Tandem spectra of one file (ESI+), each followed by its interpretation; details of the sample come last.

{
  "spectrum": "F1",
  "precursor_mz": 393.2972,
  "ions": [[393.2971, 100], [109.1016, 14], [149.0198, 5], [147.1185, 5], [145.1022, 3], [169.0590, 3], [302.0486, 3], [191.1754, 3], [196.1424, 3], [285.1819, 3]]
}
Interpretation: Tentative composition C24H41O4+. This scan alone may not settle the call. Retention 498 s.

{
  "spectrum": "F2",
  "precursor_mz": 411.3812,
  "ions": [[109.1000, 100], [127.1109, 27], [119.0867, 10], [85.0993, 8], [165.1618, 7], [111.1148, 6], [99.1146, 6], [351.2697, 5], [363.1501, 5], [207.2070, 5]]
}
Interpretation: Ion C26H51O3+, likely [M+H]+ of C26H50O3; structure open. This scan alone may not settle the call. Estimated probability 0.73. Retention 498 s.
Fragment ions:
109.1000 C8H13+
127.1109 C8H15O+
Structure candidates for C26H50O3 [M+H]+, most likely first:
4-(oxolan-2-yl)butan-2-yl octadecanoate, CCCCCCCCCCCCCCCCCC(=O)OC(C)CCC1CCCO1, p=0.11
not listed, p=0.89

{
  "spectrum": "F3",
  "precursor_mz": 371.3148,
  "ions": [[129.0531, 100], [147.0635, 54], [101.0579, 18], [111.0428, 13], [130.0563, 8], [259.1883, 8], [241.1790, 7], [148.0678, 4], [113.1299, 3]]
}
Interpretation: Composition C22H43O4+; not identified further. This scan alone may not settle the call. Much of the strong signal is not assigned to this ion. Retention 499 s.

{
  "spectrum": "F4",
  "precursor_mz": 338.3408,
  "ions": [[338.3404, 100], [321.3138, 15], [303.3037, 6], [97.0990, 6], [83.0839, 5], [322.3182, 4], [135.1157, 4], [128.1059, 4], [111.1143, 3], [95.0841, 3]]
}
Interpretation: Composition C22H44NO+; not identified further. This scan alone may not settle the call. Retention 500 s.

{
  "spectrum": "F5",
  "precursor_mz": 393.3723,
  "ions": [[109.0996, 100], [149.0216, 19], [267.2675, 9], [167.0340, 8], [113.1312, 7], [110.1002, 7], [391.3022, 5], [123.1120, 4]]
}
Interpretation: Tentative composition C26H49O2+. This scan alone may not settle the call. Much of the strong signal is not assigned to this ion. Retention 500 s.

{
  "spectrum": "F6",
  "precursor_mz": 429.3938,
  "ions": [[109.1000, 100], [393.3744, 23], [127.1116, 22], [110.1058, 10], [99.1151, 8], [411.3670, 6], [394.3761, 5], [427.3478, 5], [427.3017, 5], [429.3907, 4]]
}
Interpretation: Composition C26H53O4+; not identified further. This scan alone may not settle the call. Estimated probability 0.91. Retention 502 s.
Fragment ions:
109.1000 C8H13+
127.1116 C8H15O+
393.3744 C26H49O2+
429.3907 C26H53O4+ (precursor)

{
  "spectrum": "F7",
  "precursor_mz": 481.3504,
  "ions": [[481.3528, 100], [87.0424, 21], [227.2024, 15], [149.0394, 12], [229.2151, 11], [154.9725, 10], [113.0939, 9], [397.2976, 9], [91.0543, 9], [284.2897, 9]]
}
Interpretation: Small ions: 91.0543 C7H7+. Often a marker: 91.0543 (benzyl or tropylium); isomers are possible. Formula: undetermined. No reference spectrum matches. Retention 502 s.

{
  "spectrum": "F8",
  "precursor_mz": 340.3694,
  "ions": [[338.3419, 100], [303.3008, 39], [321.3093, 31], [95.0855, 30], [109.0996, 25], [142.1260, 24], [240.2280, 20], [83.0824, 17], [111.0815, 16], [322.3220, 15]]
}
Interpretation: Small ions: 95.0855 C7H11+. Formula: undetermined. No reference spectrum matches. Retention 503 s.

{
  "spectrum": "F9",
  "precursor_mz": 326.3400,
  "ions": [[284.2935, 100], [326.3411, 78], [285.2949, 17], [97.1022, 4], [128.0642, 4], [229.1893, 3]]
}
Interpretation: Ion C21H44NO+, likely [M+H]+ of C21H43NO; structure open. This scan alone may not settle the call. Estimated probability 0.70. Retention 503 s.
Fragment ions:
284.2935 C18H38NO+
326.3411 C21H44NO+ (precursor)
Structure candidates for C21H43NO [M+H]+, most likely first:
N-propyloctadecanamide, CCCCCCCCCCCCCCCCCC(=O)NCCC, p=0.11
not listed, p=0.89

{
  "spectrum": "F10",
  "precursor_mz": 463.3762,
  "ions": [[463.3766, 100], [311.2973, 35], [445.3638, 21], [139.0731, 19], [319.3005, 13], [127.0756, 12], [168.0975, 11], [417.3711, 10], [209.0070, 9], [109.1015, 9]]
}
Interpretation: Composition C29H51O4+; not identified further. This scan alone may not settle the call. Retention 507 s.

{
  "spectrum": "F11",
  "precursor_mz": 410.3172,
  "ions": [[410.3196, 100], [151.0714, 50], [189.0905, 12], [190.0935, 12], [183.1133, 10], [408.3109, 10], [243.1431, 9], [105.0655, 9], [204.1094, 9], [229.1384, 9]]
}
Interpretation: Small ions: 105.0655 C3H9N2O2+. Formula: undetermined. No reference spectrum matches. Retention 508 s.

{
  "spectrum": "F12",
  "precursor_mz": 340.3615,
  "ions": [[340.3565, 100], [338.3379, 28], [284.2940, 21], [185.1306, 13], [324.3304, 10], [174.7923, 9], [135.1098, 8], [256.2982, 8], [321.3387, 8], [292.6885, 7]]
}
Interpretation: Formula: undetermined. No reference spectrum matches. Retention 508 s.

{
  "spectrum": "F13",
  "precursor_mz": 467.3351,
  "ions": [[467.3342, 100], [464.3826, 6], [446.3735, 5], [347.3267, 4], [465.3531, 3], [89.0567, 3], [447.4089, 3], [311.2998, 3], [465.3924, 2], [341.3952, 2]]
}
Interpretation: Tentative composition C25H48NaO6+. This ion alone may not settle the call. Retention 508 s.

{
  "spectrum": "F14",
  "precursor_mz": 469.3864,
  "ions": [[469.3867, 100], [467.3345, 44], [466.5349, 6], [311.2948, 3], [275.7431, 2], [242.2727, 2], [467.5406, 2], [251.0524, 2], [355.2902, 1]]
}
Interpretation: Tentative composition C26H54NaO5+. This ion alone may not settle the call. Retention 509 s.

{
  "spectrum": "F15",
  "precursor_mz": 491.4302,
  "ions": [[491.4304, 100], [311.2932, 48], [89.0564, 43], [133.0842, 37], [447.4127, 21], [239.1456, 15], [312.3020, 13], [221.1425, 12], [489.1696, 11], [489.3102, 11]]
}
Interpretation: Ion C28H59O6+, likely [M+H]+ of C28H58O6; structure open. Much of the strong signal is not assigned to this ion. Retention 509 s.

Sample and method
Sample origin: Homo sapiens
Acquired on: maXis impact HD
Preparation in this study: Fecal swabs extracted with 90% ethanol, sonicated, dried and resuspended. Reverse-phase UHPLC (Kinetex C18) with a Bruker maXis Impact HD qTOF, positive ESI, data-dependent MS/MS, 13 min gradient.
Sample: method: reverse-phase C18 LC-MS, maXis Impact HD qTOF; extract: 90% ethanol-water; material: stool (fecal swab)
Title: American Gut Phase 1 - Metabolomics
Tags: human, stool, fecal, metabolome
MassIVE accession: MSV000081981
